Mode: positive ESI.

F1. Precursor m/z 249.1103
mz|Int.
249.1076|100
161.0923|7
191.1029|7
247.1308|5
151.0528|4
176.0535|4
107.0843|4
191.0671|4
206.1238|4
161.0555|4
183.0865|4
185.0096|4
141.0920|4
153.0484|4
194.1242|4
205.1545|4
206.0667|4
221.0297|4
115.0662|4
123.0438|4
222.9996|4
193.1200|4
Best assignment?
Best ion formula, uncertain: C12H18NaO4+. Another ion of the same compound would help confirm this. Retention time: 3.6 min.

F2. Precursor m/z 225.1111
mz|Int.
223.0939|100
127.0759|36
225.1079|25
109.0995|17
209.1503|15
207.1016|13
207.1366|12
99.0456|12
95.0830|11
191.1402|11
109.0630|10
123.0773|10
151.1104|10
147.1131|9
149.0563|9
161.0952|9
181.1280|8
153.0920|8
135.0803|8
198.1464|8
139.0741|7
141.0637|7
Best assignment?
Best ion formula, uncertain: C10H18NaO4+. Another ion of the same compound would help confirm this. Retention time: 3.5 min.

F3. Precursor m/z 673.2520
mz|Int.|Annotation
181.0476|100|C9H9O4+
343.0993|44|C15H19O9+
151.0370|29|C8H7O3+
313.0907|17|C14H17O8+
182.0517|15|
199.0609|15|C9H11O5+
169.0505|11|C8H9O4+
153.0536|10|C8H9O3+
125.0632|9|
326.1010|9|
314.1031|8|
140.0478|8|
151.0736|7|C9H11O2+
249.0976|7|C10H17O7+
333.1653|7|
493.2630|7|
137.0600|6|C8H9O2+
153.0877|6|
327.1544|6|C20H23O4+
331.1516|6|C19H23O5+
344.1035|6|
349.1355|5|C11H25O12+
Annotation?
C34H41O14+; most likely C34H40O14 as [M+H]+. No structure assigned. Class: Tannins. A better scan would help confirm this. Retention time: 3.5 min.

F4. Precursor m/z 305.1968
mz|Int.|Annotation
129.0533|100|C6H9O3+
215.1264|91|C11H19O4+ (C4H10O2 lost)
201.1105|30|C10H17O4+
111.0433|24|C6H7O2+
147.0645|22|C6H11O4+
287.1859|19|C15H27O5+ (H2O lost)
191.1001|17|
133.0990|14|C10H13+
136.0743|14|
101.0581|14|C5H9O2+
233.1373|12|C11H21O5+ (C4H8O lost)
161.0984|12|
197.1153|11|
216.1298|11|
285.2817|11|
130.0591|10|
203.1405|10|C14H19O+
244.1295|10|
213.1531|9|
129.1515|9|
251.0712|9|
251.0995|9|
Identity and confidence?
Best ion formula, uncertain: C15H29O6+. Retention time: 3.6 min.
Candidates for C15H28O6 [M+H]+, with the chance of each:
19% CCCC(C(=O)OC(C)C(C)O)C(=O)OC(C)C(C)(C)O
4% 6-(dibutoxymethoxy)-6-oxohexanoic acid, CCCCOC(OCCCC)OC(=O)CCCCC(=O)O
77% not listed

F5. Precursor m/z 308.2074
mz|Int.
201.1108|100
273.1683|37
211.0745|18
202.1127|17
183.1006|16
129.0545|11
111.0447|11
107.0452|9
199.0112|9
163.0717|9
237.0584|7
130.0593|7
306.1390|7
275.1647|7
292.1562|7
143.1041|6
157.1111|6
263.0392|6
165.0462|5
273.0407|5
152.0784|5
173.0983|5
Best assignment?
Composition C14H30NO6+; not identified further. A better scan would help confirm this. Some main peaks are unassigned, so the spectrum may be mixed. Retention time: 3.4 min.

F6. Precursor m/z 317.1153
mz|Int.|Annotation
149.0591|100|C9H9O2+
317.1135|48|C19H18NaO3+ precursor
177.0912|46|C11H13O2+
150.0609|38|
315.1783|29|
105.0315|18|
299.1385|11|
301.2136|11|
106.0335|8|
107.0511|8|
242.0835|8|
291.0363|8|
109.0622|8|C5H10NaO+
163.1056|8|
179.1001|8|
247.1747|8|
274.0840|8|
185.0350|7|
265.1865|7|
298.1642|7|
98.9794|7|
121.0975|7|
Annotation?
Best ion formula, uncertain: C19H18NaO3+. Another ion of the same compound would help confirm this. Retention time: 3.6 min.

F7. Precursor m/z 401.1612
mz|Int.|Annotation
217.0847|100|C13H13O3+
383.1482|95|C22H23O6+ (H2O lost)
331.1164|58|C18H19O6+ (C4H6O lost)
351.1211|57|C21H19O5+ (CH6O2 lost)
401.1579|48|C22H25O7+ precursor
167.0701|46|C9H11O3+
247.0930|41|C14H15O4+
330.1094|37|
205.0835|33|C12H13O3+
245.1353|33|
156.0568|32|
371.1479|25|C21H23O6+ (CH2O lost)
203.0861|24|C16H11+
307.0966|24|C19H15O4+ (C3H10O3 lost)
219.0813|22|C16H11O+
384.1515|19|
323.1256|18|C20H19O4+ (C2H6O3 lost)
309.1078|18|C19H17O4+ (C3H8O3 lost)
332.1169|17|
236.0807|17|
237.0862|17|
263.0656|17|
Best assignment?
Best ion formula, uncertain: C22H25O7+. Retention time: 3.6 min.
Candidates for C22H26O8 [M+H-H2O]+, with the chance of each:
30% syringaresinol, COc1cc(C2OCC3C(c4cc(OC)c(O)c(OC)c4)OCC23)cc(OC)c1O
70% not listed

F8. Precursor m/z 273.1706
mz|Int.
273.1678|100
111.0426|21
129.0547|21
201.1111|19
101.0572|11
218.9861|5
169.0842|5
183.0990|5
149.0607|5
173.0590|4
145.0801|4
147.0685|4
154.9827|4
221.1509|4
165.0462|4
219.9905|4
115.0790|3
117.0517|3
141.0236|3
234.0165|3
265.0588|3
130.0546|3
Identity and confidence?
Best ion formula, uncertain: C14H25O5+. A better scan would help confirm this. Retention time: 3.4 min.

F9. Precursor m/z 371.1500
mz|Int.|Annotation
167.0688|100|C9H11O3+
341.1378|46|C20H21O5+ (CH2O lost)
187.0745|36|C12H11O2+
199.0727|34|C13H11O2+
202.0775|30|
189.0702|29|C15H9+
309.1103|29|C19H17O4+ (C2H6O2 lost)
321.1100|22|C20H17O4+ (CH6O2 lost)
168.0700|19|
322.1185|19|
231.0749|16|
251.0712|16|C16H11O3+
161.0569|16|
353.1309|16|
354.1402|15|
246.0694|14|
115.0519|14|C9H7+
133.0639|13|C9H9O+
175.0767|13|
207.0827|13|
368.2115|13|
218.0702|13|
Which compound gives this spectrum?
Best ion formula, uncertain: C21H23O6+. A better scan would help confirm this. Retention time: 3.3 min.
Candidates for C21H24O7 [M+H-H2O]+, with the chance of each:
14% Simulanol, COc1cc(C2Oc3c(OC)cc(C=CCO)cc3C2CO)cc(OC)c1O
86% not listed

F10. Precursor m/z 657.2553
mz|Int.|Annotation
181.0480|100|C9H9O4+
343.1012|23|C15H19O9+
433.1469|19|C22H25O9+
121.0641|15|C8H9O+
175.1104|15|C12H15O+
639.2542|14|
105.0669|13|
133.0654|13|C9H9O+
275.0988|13|C8H19O10+
183.1108|12|
344.1087|12|
362.1451|12|
133.0968|11|
149.0568|11|
235.0966|11|C13H15O4+
262.1119|10|
322.1583|10|
487.1467|9|C21H27O13+
117.0797|9|
182.0559|9|
199.0606|9|C9H11O5+
555.5733|9|
Annotation?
Best ion formula, uncertain: C34H41O13+. A better scan would help confirm this. Retention time: 3.7 min.

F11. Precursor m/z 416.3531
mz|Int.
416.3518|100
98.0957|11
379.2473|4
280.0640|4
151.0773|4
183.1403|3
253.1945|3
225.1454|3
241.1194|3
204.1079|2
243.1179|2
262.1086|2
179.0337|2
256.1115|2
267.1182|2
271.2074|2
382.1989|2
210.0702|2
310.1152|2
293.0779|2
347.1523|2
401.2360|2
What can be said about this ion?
Best ion formula, uncertain: C27H46NO2+. Retention time: 3.5 min.

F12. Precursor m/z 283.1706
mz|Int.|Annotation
107.0481|100|C7H7O+
189.1262|27|C13H17O+ (C6H6O lost)
283.1677|20|
108.0510|11|
133.0621|10|C9H9O+
147.0794|9|C10H11O+
190.1323|5|
211.0745|5|C14H11O2+ (C5H12 lost)
281.1378|4|
148.0816|4|
103.0524|3|
129.0521|3|
223.1014|3|
171.1108|3|
238.1443|3|
139.0746|3|
219.1744|2|
243.1085|2|
281.1639|2|
170.9236|2|
173.0381|2|
247.1356|2|
What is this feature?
Best ion formula, uncertain: C19H23O2+. A better scan would help confirm this. Retention time: 3.6 min.

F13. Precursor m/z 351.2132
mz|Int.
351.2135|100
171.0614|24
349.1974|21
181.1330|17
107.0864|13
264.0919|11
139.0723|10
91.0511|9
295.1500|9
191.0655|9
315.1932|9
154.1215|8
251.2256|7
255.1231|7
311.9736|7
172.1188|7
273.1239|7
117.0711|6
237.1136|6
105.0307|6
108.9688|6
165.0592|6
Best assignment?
Best ion formula, uncertain: C20H31O5+. A better scan would help confirm this. Retention time: 3.5 min.

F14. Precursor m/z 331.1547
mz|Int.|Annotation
149.0572|100|C9H9O2+
287.1261|54|C17H19O4+ (C2H4O lost)
151.0751|38|C9H11O2+
105.0320|29|C7H5O+
189.0868|28|
277.1762|25|
227.1069|20|C15H15O2+
281.1186|19|C18H17O3+ (CH6O2 lost)
313.1454|17|C19H21O4+ (H2O lost)
129.0685|17|C10H9+
285.1107|16|C17H17O4+ (C2H6O lost)
197.0574|15|C13H9O2+
150.0632|15|
213.1109|14|C11H17O4+
255.0984|14|C16H15O3+ (C3H8O2 lost)
241.1163|13|
163.0759|11|C10H11O2+
195.0803|10|C14H11O+
253.1269|10|
286.1180|10|
181.0609|10|
288.1275|10|
What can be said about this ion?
Best ion formula, uncertain: C19H23O5+. Retention time: 3.3 min.
Candidates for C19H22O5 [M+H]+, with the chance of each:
6% Tetrahydrosappanone A Trimethyl Ether, COc1ccc2c(c1)OCC(Cc1ccc(OC)c(OC)c1)C2O
4% Fragransol B, COc1cc(C2Oc3c(OC)cc(CCO)cc3C2C)ccc1O
90% not listed

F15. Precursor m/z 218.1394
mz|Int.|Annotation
201.1105|100|C10H17O4+ (NH3 lost)
129.0534|29|C6H9O3+ (C4H11NO lost)
202.1163|20|
111.0428|16|C6H7O2+
183.0994|16|C10H15O3+ (H2O + NH3 lost)
101.0572|6|C5H9O2+
130.0583|4|
105.0305|4|
169.0263|4|
153.0656|4|
175.0261|4|
184.0952|4|
197.0045|4|
159.0283|4|
198.0887|4|
201.1477|4|
137.0939|3|
183.1403|3|
202.0764|3|
216.0714|3|
147.0707|3|
165.0973|3|
Which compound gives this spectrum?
Best ion formula, uncertain: C10H20NO4+. A better scan would help confirm this. Retention time: 3.5 min.

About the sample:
Sample origin: Homo sapiens
MS platform: maXis
Preparation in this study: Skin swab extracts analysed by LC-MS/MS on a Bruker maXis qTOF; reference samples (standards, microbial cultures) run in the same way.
Sample: material: skin swab
Data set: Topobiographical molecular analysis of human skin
